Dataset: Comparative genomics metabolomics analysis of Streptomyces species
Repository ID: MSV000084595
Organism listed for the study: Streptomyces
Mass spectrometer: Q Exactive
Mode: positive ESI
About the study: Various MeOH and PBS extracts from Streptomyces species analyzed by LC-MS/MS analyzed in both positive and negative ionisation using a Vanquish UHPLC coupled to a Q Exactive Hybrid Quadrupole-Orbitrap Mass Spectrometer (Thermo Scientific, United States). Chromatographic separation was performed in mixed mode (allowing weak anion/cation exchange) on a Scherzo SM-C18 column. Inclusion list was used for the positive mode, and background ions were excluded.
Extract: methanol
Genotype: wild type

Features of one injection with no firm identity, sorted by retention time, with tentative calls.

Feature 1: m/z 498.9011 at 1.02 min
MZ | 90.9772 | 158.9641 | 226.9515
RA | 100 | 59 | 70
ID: Likely salt cluster ion: C7H3O10F6Na6+.

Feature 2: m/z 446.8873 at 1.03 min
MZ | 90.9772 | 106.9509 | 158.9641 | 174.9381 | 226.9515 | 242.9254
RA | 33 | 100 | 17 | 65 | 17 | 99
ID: Reads as inorganic or metal-containing ion.

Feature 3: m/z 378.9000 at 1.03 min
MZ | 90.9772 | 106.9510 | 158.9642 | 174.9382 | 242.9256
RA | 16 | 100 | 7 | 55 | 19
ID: Reads as inorganic or metal-containing ion.

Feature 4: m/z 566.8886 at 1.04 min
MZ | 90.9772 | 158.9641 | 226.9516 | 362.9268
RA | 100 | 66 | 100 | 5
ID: Reads as inorganic or metal-containing ion.

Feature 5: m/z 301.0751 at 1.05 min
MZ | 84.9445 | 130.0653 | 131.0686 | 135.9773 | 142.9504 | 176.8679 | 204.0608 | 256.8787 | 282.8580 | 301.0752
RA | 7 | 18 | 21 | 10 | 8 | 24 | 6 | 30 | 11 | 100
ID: Low-mass fragments fit 130.0653 C9H8N+. Commonly read as 130.0653 (indole methylene), though other structures fit.

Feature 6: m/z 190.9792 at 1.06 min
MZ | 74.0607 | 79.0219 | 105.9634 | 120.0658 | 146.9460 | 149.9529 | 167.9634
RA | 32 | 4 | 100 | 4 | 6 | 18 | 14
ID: Reads as inorganic or metal-containing ion.

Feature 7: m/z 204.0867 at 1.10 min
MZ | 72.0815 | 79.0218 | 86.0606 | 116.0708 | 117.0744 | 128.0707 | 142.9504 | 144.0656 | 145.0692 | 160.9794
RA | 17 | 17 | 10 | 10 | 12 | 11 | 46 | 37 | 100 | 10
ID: Likely formula C8H13NO5 ([M+H]+, ion C8H14NO5+). Some main peaks are unassigned, so the spectrum may be mixed.

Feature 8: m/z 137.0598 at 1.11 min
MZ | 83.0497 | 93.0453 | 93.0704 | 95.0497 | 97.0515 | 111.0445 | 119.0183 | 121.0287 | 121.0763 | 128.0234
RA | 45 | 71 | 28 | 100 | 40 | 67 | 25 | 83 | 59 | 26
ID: Mass differences fit C2H2O to 95.0497, CO2 to 93.0704. Low-mass fragments fit 111.0445 C6H7O2+, 95.0497 C6H7O+, 93.0704 C7H9+, 93.0453 C5H5N2+, 83.0497 C5H7O+.

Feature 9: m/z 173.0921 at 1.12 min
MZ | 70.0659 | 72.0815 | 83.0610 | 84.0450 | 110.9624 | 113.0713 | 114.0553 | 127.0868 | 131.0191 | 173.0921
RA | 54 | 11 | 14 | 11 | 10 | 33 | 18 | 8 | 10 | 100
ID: Likely formula C7H12N2O3 ([M+H]+, ion C7H13N2O3+).
Fragment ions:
70.0659 C4H8N+
72.0815 C4H10N+
83.0610 C4H7N2+ (C3H6O3 lost)
84.0450 C4H6NO+ (C3H7NO2 lost)
113.0713 C5H9N2O+ (C2H4O2 lost)
114.0553 C5H8NO2+ (C2H5NO lost)
127.0868 C6H11N2O+ (CH2O2 lost)
173.0921 precursor

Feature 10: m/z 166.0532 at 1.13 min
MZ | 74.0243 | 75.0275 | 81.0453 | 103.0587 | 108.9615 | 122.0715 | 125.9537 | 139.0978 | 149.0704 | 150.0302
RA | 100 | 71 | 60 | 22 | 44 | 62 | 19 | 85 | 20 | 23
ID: Ion formula probably C5H12NO3S+. Some main peaks are unassigned, so the spectrum may be mixed.

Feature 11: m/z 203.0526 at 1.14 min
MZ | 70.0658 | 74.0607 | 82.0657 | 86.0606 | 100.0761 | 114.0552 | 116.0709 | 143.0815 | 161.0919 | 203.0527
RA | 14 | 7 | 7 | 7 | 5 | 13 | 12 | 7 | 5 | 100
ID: Low-mass fragments fit 82.0657 C5H8N+.

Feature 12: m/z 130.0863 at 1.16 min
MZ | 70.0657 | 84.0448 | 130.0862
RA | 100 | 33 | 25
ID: Likely formula C6H11NO2 ([M+H]+, ion C6H12NO2+).
Fragment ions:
70.0657 C4H8N+ (C2H4O2 lost)
84.0448 C4H6NO+ (C2H6O lost)
130.0862 precursor

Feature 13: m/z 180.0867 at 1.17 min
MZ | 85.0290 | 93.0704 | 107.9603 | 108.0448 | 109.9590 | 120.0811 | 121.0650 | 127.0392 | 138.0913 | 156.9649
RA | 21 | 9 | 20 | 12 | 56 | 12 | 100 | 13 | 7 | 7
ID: Ion formula probably C6H14NO5+. This scan alone may not settle the call. Some main peaks are unassigned, so the spectrum may be mixed.

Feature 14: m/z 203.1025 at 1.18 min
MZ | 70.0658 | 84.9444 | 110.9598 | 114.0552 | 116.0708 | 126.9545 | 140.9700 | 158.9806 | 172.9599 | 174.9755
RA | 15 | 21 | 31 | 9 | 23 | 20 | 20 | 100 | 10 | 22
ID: Composition C8H15N2O4+; not identified further. This scan alone may not settle the call. Some main peaks are unassigned, so the spectrum may be mixed.

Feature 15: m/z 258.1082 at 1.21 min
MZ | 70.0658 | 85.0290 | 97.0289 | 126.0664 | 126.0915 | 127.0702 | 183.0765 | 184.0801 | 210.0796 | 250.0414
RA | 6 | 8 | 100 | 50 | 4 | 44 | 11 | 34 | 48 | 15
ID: Mass differences fit C2H5NO2 to 183.0765, C5H8O4 to 126.0664. Low-mass fragments fit 126.0664 C5H8N3O+, 97.0289 C5H5O2+, 85.0290 C4H5O2+.

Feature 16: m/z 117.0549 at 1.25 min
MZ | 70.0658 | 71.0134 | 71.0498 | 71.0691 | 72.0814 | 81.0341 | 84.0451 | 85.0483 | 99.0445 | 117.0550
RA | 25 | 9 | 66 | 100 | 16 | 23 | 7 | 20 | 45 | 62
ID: Mass differences fit H2O to 99.0445, 2 H2O to 81.0341, CH2O2 to 71.0498. Low-mass fragments fit 99.0445 C5H7O2+, 71.0134 C3H3O2+.

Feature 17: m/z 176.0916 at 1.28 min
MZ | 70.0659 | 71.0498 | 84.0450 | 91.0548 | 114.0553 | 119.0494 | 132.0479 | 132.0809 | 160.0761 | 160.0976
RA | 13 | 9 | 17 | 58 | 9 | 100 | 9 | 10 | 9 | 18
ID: Likely formula C7H13NO4 ([M+H]+, ion C7H14NO4+). Some main peaks are unassigned, so the spectrum may be mixed.

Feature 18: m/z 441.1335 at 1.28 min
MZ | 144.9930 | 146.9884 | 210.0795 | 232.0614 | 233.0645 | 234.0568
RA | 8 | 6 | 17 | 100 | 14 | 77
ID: Ion formula probably C14H30N2NaO8S2+. Likely class: Oxazinanes.
Fragment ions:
144.9930 C3H6NaO3S+
210.0795 C7H16NO4S+

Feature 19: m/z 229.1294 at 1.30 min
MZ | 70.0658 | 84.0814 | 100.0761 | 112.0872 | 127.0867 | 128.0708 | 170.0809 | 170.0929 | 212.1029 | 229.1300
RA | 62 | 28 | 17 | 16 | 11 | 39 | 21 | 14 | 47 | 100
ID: Likely formula C9H16N4O3 ([M+H]+, ion C9H17N4O3+). Likely class: Carboxylic acids and derivatives.
Fragment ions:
70.0658 C4H8N+
84.0814 C5H10N+
100.0761 C5H10NO+
112.0872 C5H10N3+
127.0867 C6H11N2O+
128.0708 C6H10NO2+
170.0809 C8H12NO3+ (CH5N3 lost)
170.0929 C7H12N3O2+ (C2H5NO lost)
212.1029 C9H14N3O3+ (NH3 lost)
229.1300 precursor

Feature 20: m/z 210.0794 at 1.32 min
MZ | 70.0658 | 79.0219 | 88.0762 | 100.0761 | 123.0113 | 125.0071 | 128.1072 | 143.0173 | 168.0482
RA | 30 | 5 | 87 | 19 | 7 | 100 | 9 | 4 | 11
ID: Ion formula probably C7H16NO4S+.
Fragment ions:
70.0658 C4H8N+
79.0219 C2H7OS+
88.0762 C4H10NO+
100.0761 C5H10NO+
123.0113 C3H7O3S+ (C4H9NO lost)
128.1072 C7H14NO+ (H2O3S lost)
143.0173 C6H7O2S+ (CH9NO2 lost)

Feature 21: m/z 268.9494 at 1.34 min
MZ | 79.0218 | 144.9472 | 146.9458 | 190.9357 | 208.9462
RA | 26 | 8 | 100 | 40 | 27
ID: Reads as inorganic or metal-containing ion.

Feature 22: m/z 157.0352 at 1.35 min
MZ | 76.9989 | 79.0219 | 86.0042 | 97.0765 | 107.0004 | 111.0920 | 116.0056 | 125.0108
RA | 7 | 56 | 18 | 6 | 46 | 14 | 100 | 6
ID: Ion formula probably C4H13O2S2+. The call may need more than this one scan. Some main peaks are unassigned, so the spectrum may be mixed.

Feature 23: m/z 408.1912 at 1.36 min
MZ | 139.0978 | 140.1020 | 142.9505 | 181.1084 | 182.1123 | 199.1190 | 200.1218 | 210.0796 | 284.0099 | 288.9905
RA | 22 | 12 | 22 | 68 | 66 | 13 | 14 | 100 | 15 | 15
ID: Low-mass fragments fit 139.0978 C6H11N4+. Candidate ion formulas, none certain: C15H30N5O6S+ (56% of fragment height).

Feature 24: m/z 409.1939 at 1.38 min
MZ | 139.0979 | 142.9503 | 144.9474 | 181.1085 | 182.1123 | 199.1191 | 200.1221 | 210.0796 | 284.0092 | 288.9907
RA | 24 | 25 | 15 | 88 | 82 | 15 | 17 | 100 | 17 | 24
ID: Low-mass fragments fit 139.0979 C6H11N4+.

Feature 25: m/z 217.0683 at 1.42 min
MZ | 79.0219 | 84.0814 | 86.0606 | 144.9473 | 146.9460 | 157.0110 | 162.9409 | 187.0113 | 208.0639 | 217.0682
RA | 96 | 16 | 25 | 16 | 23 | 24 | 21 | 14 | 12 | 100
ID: Low-mass fragments fit 86.0606 C4H8NO+.

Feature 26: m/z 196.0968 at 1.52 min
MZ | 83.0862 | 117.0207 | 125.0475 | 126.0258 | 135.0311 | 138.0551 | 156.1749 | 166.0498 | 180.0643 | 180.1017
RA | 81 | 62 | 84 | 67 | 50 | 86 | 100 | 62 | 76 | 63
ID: Ion formula probably C10H14NO3+.
Fragment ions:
83.0862 C6H11+
125.0475 C6H7NO2+•
135.0311 C7H5NO2+•
138.0551 C7H8NO2+ (C3H6O lost)
166.0498 C8H8NO3+ (C2H6 lost)

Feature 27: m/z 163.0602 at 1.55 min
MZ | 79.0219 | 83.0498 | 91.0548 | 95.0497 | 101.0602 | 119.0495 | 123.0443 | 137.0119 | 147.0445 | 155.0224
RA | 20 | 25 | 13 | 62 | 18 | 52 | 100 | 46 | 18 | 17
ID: Ion formula probably C6H11O5+. This scan alone may not settle the call. Some main peaks are unassigned, so the spectrum may be mixed.

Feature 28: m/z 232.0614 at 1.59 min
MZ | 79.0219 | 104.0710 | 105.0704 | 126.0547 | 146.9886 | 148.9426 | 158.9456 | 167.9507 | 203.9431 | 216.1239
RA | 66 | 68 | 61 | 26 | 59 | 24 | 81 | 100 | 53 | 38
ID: Composition C7H15NNaO4S+; not identified further. This scan alone may not settle the call. Some main peaks are unassigned, so the spectrum may be mixed.

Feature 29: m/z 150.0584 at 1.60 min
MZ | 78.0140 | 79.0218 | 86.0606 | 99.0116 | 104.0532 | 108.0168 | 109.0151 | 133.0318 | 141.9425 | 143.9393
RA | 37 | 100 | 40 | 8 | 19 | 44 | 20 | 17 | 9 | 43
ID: Ion formula probably C5H12NO2S+.
Fragment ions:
79.0218 C2H7OS+ (C3H5NO lost)
86.0606 C4H8NO+ (CH4OS lost)
104.0532 C4H10NS+ (CH2O2 lost)
133.0318 C5H9O2S+ (NH3 lost)

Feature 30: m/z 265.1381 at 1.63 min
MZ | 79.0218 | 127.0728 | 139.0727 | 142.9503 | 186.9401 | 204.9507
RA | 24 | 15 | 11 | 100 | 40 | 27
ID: Ion formula probably C7H13N12+. This scan alone may not settle the call. Some main peaks are unassigned, so the spectrum may be mixed.

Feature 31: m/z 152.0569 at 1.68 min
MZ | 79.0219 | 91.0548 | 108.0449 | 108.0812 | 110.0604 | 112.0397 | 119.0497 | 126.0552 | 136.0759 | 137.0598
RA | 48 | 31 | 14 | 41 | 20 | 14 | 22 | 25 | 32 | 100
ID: Composition C5H6N5O+; not identified further. This scan alone may not settle the call. Some main peaks are unassigned, so the spectrum may be mixed.

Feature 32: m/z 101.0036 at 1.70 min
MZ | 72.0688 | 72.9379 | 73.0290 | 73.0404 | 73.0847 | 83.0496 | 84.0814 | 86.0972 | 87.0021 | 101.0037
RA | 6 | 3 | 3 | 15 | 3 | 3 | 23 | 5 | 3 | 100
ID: No annotation.

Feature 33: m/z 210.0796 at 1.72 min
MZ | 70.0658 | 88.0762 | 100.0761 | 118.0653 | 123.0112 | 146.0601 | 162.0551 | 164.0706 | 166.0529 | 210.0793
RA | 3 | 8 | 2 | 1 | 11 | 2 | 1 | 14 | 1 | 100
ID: Composition C7H16NO4S+; not identified further. Likely class: Carboxylic acids and derivatives.
Fragment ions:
70.0658 C4H8N+
88.0762 C4H10NO+
100.0761 C5H10NO+
123.0112 C3H7O3S+ (C4H9NO lost)
166.0529 C5H12NO3S+ (C2H4O lost)
210.0793 precursor

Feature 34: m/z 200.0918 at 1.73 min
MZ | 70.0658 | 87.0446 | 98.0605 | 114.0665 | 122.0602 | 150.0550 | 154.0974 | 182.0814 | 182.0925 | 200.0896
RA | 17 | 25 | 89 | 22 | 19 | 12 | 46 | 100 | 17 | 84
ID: Mass differences fit H2O to 182.0814. Low-mass fragments fit 154.0974 C7H12N3O+, 122.0602 C7H8NO+, 98.0605 C5H8NO+, 87.0446 C4H7O2+.
